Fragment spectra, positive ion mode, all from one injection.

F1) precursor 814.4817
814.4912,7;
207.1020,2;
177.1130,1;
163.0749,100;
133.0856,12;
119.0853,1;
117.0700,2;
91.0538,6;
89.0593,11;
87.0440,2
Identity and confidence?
Best ion formula, uncertain: C36H73NNaO17+. This ion alone may not settle the call. Estimated probability 0.57. Retention time: 6.7 min.
Peaks:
m/z 163.0749 C10H11O2+
m/z 133.0856 C6H13O3+
m/z 91.0538 C7H7+
m/z 89.0593 C4H9O2+

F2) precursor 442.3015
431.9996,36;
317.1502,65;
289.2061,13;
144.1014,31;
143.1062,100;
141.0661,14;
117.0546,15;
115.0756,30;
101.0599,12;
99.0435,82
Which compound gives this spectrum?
Best ion formula, uncertain: C20H44NO9+. This spectrum alone may not be enough to confirm it. Estimated probability 0.69. Retention time: 6.8 min.
Peaks:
m/z 143.1062 C8H15O2+
m/z 117.0546 C5H9O3+
m/z 115.0756 C6H11O2+
m/z 101.0599 C5H9O2+
m/z 99.0435 C5H7O2+

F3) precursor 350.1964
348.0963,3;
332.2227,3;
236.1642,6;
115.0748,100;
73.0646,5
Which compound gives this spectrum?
Best ion formula, uncertain: C19H28NO5+. Estimated probability 0.73. Retention time: 6.8 min.
Peaks:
m/z 236.1642 C14H22NO2+
m/z 115.0748 C6H11O2+
m/z 73.0646 C4H9O+

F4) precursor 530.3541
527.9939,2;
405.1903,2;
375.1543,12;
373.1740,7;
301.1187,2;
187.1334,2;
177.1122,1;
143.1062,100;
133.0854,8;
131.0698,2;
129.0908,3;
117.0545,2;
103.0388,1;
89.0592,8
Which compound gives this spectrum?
[M+NH4]+ of C24H48O11; best candidate, uncertain: CCCCCC(=O)OCCOCCOCCOCCOCCOCCOCCOCCOCCO. Estimated probability 0.65. Retention time: 6.9 min.
Possible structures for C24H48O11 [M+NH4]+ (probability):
CCCCCC(=O)OCCOCCOCCOCCOCCOCCOCCOCCOCCO, p=0.65
not listed, p=0.35
Peaks:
m/z 143.1062 C8H15O2+
m/z 133.0854 C6H13O3+
m/z 89.0592 C4H9O2+

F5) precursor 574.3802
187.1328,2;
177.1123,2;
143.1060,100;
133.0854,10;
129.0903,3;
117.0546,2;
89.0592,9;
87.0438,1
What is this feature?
[M+NH4]+ of C26H52O12, probably CCCCCC(=O)OCCOCCOCCOCCOCCOCCOCCOCCOCCOCCO. Likely class: Fatty Acyls. Estimated probability 0.73. Retention time: 7.0 min.
Possible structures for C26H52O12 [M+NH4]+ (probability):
CCCCCC(=O)OCCOCCOCCOCCOCCOCCOCCOCCOCCOCCO, p=0.73
not listed, p=0.27
Peaks:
m/z 143.1060 C8H15O2+ (*CCOC(=O)CCCCC)
m/z 133.0854 C6H13O3+ (*CCOCCOCCO)
m/z 89.0592 C4H9O2+ (*CCOCCO)

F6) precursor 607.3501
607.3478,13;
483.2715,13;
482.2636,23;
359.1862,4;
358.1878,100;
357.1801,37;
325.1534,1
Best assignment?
Best ion formula, uncertain: C34H47N4O6+. Estimated probability 0.69. Retention time: 7.0 min.
Possible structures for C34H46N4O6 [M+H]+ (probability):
CCC1=C(C)C(Cc2[nH]c(C=C3N=C(CC4NC(=O)C(C)C4CC)C(C)=C3CCC(=O)O)c(CCC(=O)OC)c2C)NC1=O (in silico), p=0.14
CCC1=C(C)C(Cc2[nH]c(C=C3N=C(CC4NC(=O)C(C)C4CC)C(C)=C3CCC(=O)OC)c(CCC(=O)O)c2C)NC1=O (in silico), p=0.03
not listed, p=0.83
Peaks:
m/z 607.3478 C34H47N4O6+ precursor
m/z 483.2715 C29H39O6+
m/z 482.2636 C27H36N3O5+
m/z 358.1878 C20H26N2O4+•
m/z 357.1801 C20H25N2O4+

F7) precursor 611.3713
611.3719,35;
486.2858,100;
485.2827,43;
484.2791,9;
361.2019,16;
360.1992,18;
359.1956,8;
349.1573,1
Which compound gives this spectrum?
Best ion formula, uncertain: C34H49N4O6+. What was isolated is the M+2 isotope of that ion. Estimated probability 0.52. Retention time: 7.0 min.

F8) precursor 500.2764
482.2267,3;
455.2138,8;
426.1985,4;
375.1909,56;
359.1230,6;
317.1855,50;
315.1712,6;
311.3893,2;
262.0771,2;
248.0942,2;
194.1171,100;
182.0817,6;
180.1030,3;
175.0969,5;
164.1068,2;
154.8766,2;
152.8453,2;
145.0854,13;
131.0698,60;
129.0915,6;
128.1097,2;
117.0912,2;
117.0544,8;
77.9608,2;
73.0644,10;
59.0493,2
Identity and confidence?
Best ion formula, uncertain: C27H38N3O6+. Estimated probability 0.51. Retention time: 7.0 min.
Peaks:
m/z 375.1909 C20H27N2O5+
m/z 359.1230 C18H19N2O6+
m/z 317.1855 C18H25N2O3+
m/z 194.1171 C11H16NO2+
m/z 145.0854 C7H13O3+
m/z 131.0698 C6H11O3+
m/z 117.0544 C5H9O3+
m/z 73.0644 C4H9O+

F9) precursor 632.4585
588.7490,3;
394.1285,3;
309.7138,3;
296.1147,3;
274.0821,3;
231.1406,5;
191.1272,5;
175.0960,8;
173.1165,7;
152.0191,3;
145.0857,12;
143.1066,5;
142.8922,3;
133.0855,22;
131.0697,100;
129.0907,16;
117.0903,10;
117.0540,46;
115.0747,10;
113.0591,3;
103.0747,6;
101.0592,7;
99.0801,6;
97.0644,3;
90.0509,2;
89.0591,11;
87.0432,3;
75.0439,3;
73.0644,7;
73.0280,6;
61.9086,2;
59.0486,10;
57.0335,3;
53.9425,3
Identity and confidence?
Best ion formula, uncertain: C30H66NO12+. Estimated probability 0.68. Retention time: 7.1 min.
Peaks:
m/z 191.1272 C9H19O4+
m/z 175.0960 C8H15O4+
m/z 173.1165 C9H17O3+
m/z 145.0857 C7H13O3+
m/z 143.1066 C8H15O2+
m/z 133.0855 C6H13O3+
m/z 131.0697 C6H11O3+
m/z 129.0907 C7H13O2+
m/z 117.0903 C6H13O2+
m/z 117.0540 C5H9O3+
m/z 115.0747 C6H11O2+
m/z 103.0747 C5H11O2+
m/z 101.0592 C5H9O2+
m/z 99.0801 C6H11O+
m/z 89.0591 C4H9O2+
m/z 73.0644 C4H9O+
m/z 73.0280 C3H5O2+
m/z 59.0486 C3H7O+

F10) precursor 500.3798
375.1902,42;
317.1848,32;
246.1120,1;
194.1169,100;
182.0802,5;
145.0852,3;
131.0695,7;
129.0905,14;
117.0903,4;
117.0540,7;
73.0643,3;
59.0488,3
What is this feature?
Best ion formula, uncertain: C24H54NO9+. This scan alone may not settle the call. Estimated probability 0.74. Retention time: 7.1 min.
Peaks:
m/z 194.1169 C11H16NO2+
m/z 182.0802 C9H12NO3+
m/z 131.0695 C6H11O3+
m/z 129.0905 C7H13O2+
m/z 117.0903 C6H13O2+
m/z 117.0540 C5H9O3+

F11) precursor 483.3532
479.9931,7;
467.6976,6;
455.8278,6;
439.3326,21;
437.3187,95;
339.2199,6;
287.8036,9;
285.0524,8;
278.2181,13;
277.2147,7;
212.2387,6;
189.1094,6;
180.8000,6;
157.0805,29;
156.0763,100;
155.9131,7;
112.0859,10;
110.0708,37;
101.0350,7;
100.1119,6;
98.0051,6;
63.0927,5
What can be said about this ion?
Best ion formula, uncertain: C24H51O9+. This scan alone may not settle the call. Retention time: 7.1 min.

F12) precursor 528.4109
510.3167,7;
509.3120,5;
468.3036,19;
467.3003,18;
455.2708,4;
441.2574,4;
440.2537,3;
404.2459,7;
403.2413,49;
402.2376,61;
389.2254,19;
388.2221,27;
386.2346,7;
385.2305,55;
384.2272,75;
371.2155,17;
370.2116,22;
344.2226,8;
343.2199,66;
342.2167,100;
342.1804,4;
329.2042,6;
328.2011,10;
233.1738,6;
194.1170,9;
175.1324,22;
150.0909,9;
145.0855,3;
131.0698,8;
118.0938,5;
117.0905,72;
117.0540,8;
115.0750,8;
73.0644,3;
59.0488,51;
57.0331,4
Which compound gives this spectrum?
Likely formula C26H54O9 ([M+NH4]+, ion C26H58NO9+). Much of the strong signal is not assigned to this ion. Retention time: 7.1 min.

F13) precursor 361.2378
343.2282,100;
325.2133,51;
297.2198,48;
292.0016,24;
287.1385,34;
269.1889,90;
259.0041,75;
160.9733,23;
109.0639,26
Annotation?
Likely formula C22H32O4 ([M+H]+, ion C22H33O4+). Retention time: 7.1 min.

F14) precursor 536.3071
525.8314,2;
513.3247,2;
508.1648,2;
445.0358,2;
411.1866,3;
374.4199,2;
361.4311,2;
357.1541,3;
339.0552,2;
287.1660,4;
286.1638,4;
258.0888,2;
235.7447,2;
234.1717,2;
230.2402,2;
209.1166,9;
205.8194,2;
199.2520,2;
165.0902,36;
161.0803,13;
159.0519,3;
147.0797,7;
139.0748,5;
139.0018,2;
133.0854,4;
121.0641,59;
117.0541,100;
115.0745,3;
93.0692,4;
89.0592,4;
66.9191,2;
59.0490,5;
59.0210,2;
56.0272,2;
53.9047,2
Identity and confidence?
[M+NH4]+ of C25H42O11; best candidate, uncertain: COC(=O)COCCOCCOCCOCCOCCOCCOCCOCCOc1ccccc1. Likely class: Phenol ethers. Estimated probability 0.55. Retention time: 7.2 min.
Possible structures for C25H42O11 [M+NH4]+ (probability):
COC(=O)COCCOCCOCCOCCOCCOCCOCCOCCOc1ccccc1, p=0.55
O=C(O)CCOCCOCCOCCOCCOCCOCCOCCOCCOc1ccccc1, p=0.08
not listed, p=0.37
Peaks:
m/z 286.1638 C14H24NO5+
m/z 209.1166 C12H17O3+
m/z 165.0902 C10H13O2+
m/z 161.0803 C7H13O4+
m/z 147.0797 C10H11O+
m/z 139.0748 C8H11O2+
m/z 121.0641 C8H9O+
m/z 117.0541 C5H9O3+
m/z 89.0592 C4H9O2+
m/z 59.0490 C3H7O+

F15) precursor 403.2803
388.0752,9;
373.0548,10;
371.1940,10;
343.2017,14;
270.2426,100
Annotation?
Tentatively CCCCCCCCCCCC(=O)N(CCO)CCN(CC(=O)O)CC(=O)O or a related isomer (C20H38N2O6, [M+H]+). Estimated probability 0.56. Retention time: 7.2 min.
Possible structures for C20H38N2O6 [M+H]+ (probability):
CCCCCCCCCCCC(=O)N(CCO)CCN(CC(=O)O)CC(=O)O, p=0.56
not listed, p=0.44
Peaks:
m/z 270.2426 C16H32NO2+

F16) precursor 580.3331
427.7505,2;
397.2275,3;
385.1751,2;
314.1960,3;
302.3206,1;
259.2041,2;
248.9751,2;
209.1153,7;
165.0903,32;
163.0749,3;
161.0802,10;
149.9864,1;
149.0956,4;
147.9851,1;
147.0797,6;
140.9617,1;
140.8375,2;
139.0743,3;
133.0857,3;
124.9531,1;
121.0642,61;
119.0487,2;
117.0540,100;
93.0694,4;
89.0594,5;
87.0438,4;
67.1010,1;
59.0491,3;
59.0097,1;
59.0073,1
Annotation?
[M+NH4]+ of C27H46O12; best candidate, uncertain: COC(=O)COCCOCCOCCOCCOCCOCCOCCOCCOCCOc1ccccc1. Likely class: Phenol ethers. Estimated probability 0.57. Retention time: 7.2 min.
Possible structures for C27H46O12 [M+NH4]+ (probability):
COC(=O)COCCOCCOCCOCCOCCOCCOCCOCCOCCOc1ccccc1, p=0.57
O=C(O)CCOCCOCCOCCOCCOCCOCCOCCOCCOCCOc1ccccc1, p=0.06
not listed, p=0.37
Peaks:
m/z 165.0903 C10H13O2+
m/z 161.0802 C7H13O4+
m/z 149.0956 C10H13O+
m/z 147.0797 C10H11O+
m/z 121.0642 C8H9O+
m/z 117.0540 C5H9O3+
m/z 93.0694 C7H9+
m/z 89.0594 C4H9O2+
m/z 87.0438 C4H7O2+

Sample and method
Source given for the study: environmental samples
MS platform: LTQ Orbitrap Elite
Run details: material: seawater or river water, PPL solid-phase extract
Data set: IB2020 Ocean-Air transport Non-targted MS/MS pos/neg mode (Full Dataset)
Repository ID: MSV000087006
